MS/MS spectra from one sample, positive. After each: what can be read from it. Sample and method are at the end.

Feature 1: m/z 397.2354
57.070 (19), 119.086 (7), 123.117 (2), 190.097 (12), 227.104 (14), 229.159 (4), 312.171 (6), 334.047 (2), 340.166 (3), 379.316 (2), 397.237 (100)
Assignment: Low-mass fragments fit 123.117 C9H15+, 119.086 C9H11+, 57.070 C4H9+. No confident formula. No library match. It comes off at 6.8 min.

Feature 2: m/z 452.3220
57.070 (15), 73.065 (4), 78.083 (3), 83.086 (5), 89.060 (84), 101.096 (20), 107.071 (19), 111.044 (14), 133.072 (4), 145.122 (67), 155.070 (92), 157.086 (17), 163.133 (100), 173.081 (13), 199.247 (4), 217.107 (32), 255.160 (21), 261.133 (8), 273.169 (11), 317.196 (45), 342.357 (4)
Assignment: [M+NH4]+ of C22H42O8, probably Bis[2-(2-butoxyethoxy)ethyl] hexandioate, CCCCOCCOCCOC(=O)CCCCC(=O)OCCOCCOCCCC. (p = 0.70). It comes off at 6.4 min.
Chance of each structure for C22H42O8 [M+NH4]+: Bis[2-(2-butoxyethoxy)ethyl] hexandioate, CCCCOCCOCCOC(=O)CCCCC(=O)OCCOCCOCCCC 0.70; none of these 0.30
Peak assignments: 217.107 C10H17O5+; 173.081 C8H13O4+; 163.133 C8H19O3+ (piece *OCCOCCOCCCC); 157.086 C8H13O3+; 155.070 C8H11O3+; 145.122 C8H17O2+ (piece *CCOCCOCCCC); 111.044 C6H7O2+; 107.071 C4H11O3+; 101.096 C6H13O+ (piece *CCOCCCC); 89.060 C4H9O2+; 83.086 C6H11+; 57.070 C4H9+ (piece *CCCC)

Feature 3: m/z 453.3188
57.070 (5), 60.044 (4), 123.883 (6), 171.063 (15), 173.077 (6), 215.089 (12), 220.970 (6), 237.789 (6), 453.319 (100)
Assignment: Ion formula probably C24H46NaO6+. (p = 0.79). It comes off at 6.2 min.
Chance of each structure for C24H46O6 [M+Na]+: Diglyceryl monooleate, CCCCCCCCC=CCCCCCCCC(=O)OCC(O)COCC(O)CO 0.09; CCCCCCCCC=CCCCCCCCC(=O)OC(O)CCOCCC(O)O 0.05; Sorbitan stearate, CCCCCCCCCCCCCCCCCC(=O)OCC(O)C1OCC(O)C1O 0.05; 2-[2-(3-methoxy-3-oxopropoxy)ethoxy]ethyl hexadecanoate, CCCCCCCCCCCCCCCC(=O)OCCOCCOCCC(=O)OC 0.03; COC(=O)CCCCCCCCCCCCCCC(C)OC1OC(C)C(O)CC1O 0.03; none of these 0.75
Peak assignments: 453.319 precursor; 215.089 C8H16NaO5+; 171.063 C6H12NaO4+; 57.070 C4H9+

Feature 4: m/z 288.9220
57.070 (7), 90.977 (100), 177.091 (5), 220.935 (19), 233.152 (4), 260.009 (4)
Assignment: Reads as inorganic or metal-containing ion. (p = 0.80). It comes off at 6.0 min.

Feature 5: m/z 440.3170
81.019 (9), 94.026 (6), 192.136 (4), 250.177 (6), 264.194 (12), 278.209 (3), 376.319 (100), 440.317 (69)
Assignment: Ion formula probably C28H42NO3+. This scan alone may not settle the call. It comes off at 6.1 min.

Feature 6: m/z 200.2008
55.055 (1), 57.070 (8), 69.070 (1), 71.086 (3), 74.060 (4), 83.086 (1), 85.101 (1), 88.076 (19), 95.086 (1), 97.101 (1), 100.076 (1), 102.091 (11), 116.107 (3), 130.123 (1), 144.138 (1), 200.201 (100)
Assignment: [M+H]+ of C12H25NO; probably Dodecanamide, CCCCCCCCCCCC(N)=O or a near isomer. (p = 0.76). It comes off at 6.0 min.
Chance of each structure for C12H25NO [M+H]+: Dodecanamide, CCCCCCCCCCCC(N)=O 0.76; none of these 0.24
Peak assignments: 200.201 precursor; 130.123 C7H16NO+ loss of C5H10; 116.107 C6H14NO+ loss of C6H12; 102.091 C5H12NO+ loss of C7H14; 97.101 C7H13+; 88.076 C4H10NO+; 83.086 C6H11+; 74.060 C3H8NO+; 71.086 C5H11+; 69.070 C5H9+; 57.070 C4H9+

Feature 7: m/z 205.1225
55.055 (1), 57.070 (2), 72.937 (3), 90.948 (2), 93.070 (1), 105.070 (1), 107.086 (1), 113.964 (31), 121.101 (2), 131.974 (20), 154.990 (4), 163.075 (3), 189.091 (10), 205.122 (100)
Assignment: Ion formula probably C13H17O2+. May be an in-source fragment. It comes off at 6.4 min.

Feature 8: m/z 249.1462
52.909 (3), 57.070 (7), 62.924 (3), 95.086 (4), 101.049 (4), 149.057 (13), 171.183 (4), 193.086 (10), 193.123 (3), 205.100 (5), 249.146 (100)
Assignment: Ion formula probably C13H22NaO3+. This ion alone may not settle the call. It comes off at 6.0 min.

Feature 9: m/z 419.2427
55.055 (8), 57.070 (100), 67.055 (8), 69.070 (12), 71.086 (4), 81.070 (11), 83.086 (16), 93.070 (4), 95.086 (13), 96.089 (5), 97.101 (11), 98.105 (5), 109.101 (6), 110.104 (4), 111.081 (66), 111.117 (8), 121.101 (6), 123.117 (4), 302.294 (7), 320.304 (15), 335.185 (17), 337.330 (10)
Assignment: Likely formula C24H34O6 ([M+H]+, ion C24H35O6+). (p = 0.83). It comes off at 6.2 min.
Peak assignments: 335.185 C19H27O5+ loss of C5H8O; 123.117 C9H15+; 121.101 C9H13+; 111.117 C8H15+; 111.081 C7H11O+; 109.101 C8H13+; 97.101 C7H13+; 95.086 C7H11+; 83.086 C6H11+; 81.070 C6H9+; 71.086 C5H11+; 69.070 C5H9+; 67.055 C5H7+; 57.070 C4H9+; 55.055 C4H7+

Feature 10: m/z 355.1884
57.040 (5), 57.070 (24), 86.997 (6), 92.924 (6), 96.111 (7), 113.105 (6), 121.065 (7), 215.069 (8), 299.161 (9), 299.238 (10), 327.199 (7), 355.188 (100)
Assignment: Ion formula probably C20H28NaO4+. It comes off at 6.6 min.

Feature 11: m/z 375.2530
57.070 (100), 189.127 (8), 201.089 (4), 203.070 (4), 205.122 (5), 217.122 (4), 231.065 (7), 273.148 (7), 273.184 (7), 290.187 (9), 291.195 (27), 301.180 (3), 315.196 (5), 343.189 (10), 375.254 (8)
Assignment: Likely formula C23H34O4 ([M+H]+, ion C23H35O4+). (p = 0.81). It comes off at 6.7 min.
Peak assignments: 375.254 precursor; 315.196 C20H27O3+ loss of C3H8O; 291.195 C18H27O3+ loss of C5H8O; 273.184 C18H25O2+; 273.148 C17H21O3+; 205.122 C13H17O2+; 189.127 C13H17O+; 57.070 C4H9+

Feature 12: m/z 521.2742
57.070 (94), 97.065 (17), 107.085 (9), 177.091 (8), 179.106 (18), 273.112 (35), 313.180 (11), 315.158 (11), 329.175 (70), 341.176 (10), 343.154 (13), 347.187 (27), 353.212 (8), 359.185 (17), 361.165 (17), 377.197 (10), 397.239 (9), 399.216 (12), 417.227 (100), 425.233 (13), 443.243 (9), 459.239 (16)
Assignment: Likely formula C28H40O9 ([M+H]+, ion C28H41O9+). (p = 0.86). It comes off at 6.4 min.
Peak assignments: 459.239 C26H35O7+ loss of C2H6O2; 443.243 C26H35O6+ loss of C2H6O3; 425.233 C26H33O5+ loss of C2H8O4; 417.227 C24H33O6+; 399.216 C24H31O5+; 377.197 C21H29O6+; 361.165 C20H25O6+; 359.185 C21H27O5+; 353.212 C23H29O3+; 343.154 C20H23O5+; 341.176 C21H25O4+; 329.175 C20H25O4+; 315.158 C19H23O4+; 313.180 C20H25O3+; 273.112 C16H17O4+; 179.106 C11H15O2+; 177.091 C11H13O2+; 107.085 C8H11+; 97.065 C6H9O+; 57.070 C4H9+

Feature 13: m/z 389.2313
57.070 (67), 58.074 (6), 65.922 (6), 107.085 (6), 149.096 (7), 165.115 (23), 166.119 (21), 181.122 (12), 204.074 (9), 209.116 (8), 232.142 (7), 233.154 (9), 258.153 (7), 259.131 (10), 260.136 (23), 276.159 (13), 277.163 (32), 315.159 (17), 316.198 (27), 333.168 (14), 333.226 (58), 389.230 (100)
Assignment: Ion formula probably C21H34NaO5+. This scan alone may not settle the call. It comes off at 6.6 min.

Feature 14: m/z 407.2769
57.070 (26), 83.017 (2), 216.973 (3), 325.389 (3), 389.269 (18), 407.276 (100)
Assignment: Ion formula probably C22H40NaO5+. This ion alone may not settle the call. (p = 0.62). It comes off at 6.8 min.
Peak assignments: 407.276 precursor; 57.070 C4H9+

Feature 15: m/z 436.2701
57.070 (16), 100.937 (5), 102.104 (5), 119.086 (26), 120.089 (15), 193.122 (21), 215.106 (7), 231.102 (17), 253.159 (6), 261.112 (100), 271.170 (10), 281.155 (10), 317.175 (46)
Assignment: Ion formula probably C24H38NO6+. (p = 0.77). It comes off at 6.6 min.
Peak assignments: 317.175 C19H25O4+; 261.112 C15H17O4+; 231.102 C14H15O3+; 215.106 C14H15O2+; 193.122 C12H17O2+; 119.086 C9H11+; 57.070 C4H9+

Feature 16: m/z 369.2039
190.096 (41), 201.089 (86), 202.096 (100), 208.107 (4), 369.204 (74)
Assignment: Ion formula probably C21H30NaO4+. This ion alone may not settle the call. (p = 0.67). It comes off at 6.3 min.
Peak assignments: 369.204 precursor; 202.096 C11H15NaO2+•; 201.089 C11H14NaO2+

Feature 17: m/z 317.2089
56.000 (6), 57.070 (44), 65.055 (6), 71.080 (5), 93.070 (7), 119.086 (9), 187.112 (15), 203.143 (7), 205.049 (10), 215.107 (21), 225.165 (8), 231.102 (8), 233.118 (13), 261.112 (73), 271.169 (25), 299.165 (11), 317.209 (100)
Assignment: Ion formula C18H30NaO3+; adduct and structure open. This ion alone may not settle the call. It comes off at 6.5 min.

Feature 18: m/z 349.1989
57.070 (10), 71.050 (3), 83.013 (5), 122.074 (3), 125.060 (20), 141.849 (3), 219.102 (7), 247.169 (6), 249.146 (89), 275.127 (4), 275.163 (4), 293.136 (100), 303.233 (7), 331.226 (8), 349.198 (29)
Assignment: Ion formula probably C18H30NaO5+. This scan alone may not settle the call. (p = 0.71). It comes off at 6.4 min.
Peak assignments: 349.198 precursor; 293.136 C14H22NaO5+ loss of C4H8; 275.163 C15H24NaO3+ loss of C3H6O2; 249.146 C13H22NaO3+; 247.169 C16H23O2+; 125.060 C7H9O2+; 83.013 C4H3O2+; 57.070 C4H9+

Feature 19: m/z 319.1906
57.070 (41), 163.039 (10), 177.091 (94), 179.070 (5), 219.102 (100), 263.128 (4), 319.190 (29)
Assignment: Ion formula C19H27O4+; adduct and structure open. This scan alone may not settle the call. (p = 0.94). It comes off at 6.7 min.
Peak assignments: 319.190 precursor; 219.102 C13H15O3+; 179.070 C10H11O3+; 177.091 C11H13O2+; 163.039 C9H7O3+; 57.070 C4H9+

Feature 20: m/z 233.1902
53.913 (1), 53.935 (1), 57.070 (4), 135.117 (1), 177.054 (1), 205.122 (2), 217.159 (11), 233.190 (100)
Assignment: Likely formula C16H24O ([M+H]+, ion C16H25O+). (p = 0.88). It comes off at 6.3 min.
Chance of each structure for C16H24O [M+H]+: 1-(3,5-ditert-butylphenyl)ethanone, CC(=O)c1cc(C(C)(C)C)cc(C(C)(C)C)c1 0.08; 2,6-ditert-butyl-4-ethenylphenol, C=Cc1cc(C(C)(C)C)c(O)c(C(C)(C)C)c1 0.08; none of these 0.84
Peak assignments: 233.190 precursor; 217.159 C15H21O+ loss of CH4; 135.117 C10H15+ loss of C6H10O; 57.070 C4H9+

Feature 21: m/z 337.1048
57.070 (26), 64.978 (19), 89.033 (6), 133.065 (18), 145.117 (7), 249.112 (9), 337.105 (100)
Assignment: Likely formula C18H18O5 ([M+Na]+, ion C18H18NaO5+). This scan alone may not settle the call. (p = 0.72). It comes off at 6.3 min.
Peak assignments: 337.105 precursor; 249.112 C14H17O4+ loss of C4HNaO; 133.065 C9H9O+; 57.070 C4H9+

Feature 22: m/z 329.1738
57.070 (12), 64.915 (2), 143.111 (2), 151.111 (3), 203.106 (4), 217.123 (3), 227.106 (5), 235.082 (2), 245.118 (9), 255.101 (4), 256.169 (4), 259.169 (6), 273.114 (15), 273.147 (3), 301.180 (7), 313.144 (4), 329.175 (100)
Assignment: Ion formula C20H25O4+; adduct and structure open. (p = 1.00). It comes off at 6.5 min.
Peak assignments: 329.175 precursor; 313.144 C19H21O4+ loss of CH4; 301.180 C19H25O3+ loss of CO; 259.169 C17H23O2+ loss of C3H2O2; 255.101 C16H15O3+ loss of C4H10O; 245.118 C15H17O3+ loss of C5H8O; 227.106 C15H15O2+; 203.106 C13H15O2+; 151.111 C10H15O+; 57.070 C4H9+

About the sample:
Source given for the study: environmental samples
Instrument: Q Exactive
This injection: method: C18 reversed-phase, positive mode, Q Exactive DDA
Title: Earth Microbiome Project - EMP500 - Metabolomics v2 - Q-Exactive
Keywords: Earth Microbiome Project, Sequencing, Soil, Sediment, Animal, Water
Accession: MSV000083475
